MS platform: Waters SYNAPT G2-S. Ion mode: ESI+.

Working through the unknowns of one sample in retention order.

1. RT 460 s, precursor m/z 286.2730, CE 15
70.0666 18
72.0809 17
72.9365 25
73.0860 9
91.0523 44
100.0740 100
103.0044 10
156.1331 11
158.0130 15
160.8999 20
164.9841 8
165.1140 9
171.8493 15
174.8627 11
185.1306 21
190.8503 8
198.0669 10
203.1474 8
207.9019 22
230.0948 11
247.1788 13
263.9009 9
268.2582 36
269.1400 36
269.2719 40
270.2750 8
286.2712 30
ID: Ion formula probably C17H36NO2+. Much of the strong signal is not assigned to this ion.

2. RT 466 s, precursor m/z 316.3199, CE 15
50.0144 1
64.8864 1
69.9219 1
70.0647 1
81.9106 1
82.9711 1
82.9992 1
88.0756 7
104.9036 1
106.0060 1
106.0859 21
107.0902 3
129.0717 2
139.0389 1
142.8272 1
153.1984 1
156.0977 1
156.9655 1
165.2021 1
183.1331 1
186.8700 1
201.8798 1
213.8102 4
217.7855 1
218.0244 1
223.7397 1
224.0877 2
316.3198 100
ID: Ion formula probably C19H42NO2+. Estimated probability 0.66.

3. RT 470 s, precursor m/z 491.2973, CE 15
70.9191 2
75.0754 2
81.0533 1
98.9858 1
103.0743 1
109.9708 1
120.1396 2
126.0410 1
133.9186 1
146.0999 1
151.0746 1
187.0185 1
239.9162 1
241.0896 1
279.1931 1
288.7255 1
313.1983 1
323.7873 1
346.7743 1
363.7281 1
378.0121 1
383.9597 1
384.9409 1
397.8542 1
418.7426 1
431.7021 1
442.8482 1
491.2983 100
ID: Reads as multiply charged ion. Another ion of the same compound would help confirm this. Estimated probability 0.90.
